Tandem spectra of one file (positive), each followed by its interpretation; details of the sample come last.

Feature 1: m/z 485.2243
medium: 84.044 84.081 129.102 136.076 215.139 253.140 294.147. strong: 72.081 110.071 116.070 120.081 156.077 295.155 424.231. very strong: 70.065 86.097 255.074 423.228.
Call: Formula candidates: C24H34N2NaO7+, score 0.21. By mass alone: 120.081 C8H10N+, 116.070 C5H10NO2+, 86.097 C5H12N+, 84.081 C5H10N+, 84.044 C4H6NO+, 72.081 C4H10N+, 70.065 C4H8N+. Retention time: 133 s.

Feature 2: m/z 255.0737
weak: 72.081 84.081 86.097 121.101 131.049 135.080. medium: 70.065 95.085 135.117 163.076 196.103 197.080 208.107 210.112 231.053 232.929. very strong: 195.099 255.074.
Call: By mass alone: 86.097 C5H12N+, 84.081 C5H10N+, 72.081 C4H10N+, 70.065 C4H8N+. Retention time: 134 s.

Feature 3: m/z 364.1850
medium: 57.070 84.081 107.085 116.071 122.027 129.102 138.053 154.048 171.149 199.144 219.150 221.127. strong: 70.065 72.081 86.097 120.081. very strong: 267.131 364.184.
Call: By mass alone: 120.081 C8H10N+, 116.071 C5H10NO2+, 107.085 C8H11+, 86.097 C5H12N+, 84.081 C5H10N+, 72.081 C4H10N+, 70.065 C4H8N+, 57.070 C4H9+. Retention time: 140 s.

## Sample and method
Species: Mus musculus
Acquired on: Q Exactive
Preparation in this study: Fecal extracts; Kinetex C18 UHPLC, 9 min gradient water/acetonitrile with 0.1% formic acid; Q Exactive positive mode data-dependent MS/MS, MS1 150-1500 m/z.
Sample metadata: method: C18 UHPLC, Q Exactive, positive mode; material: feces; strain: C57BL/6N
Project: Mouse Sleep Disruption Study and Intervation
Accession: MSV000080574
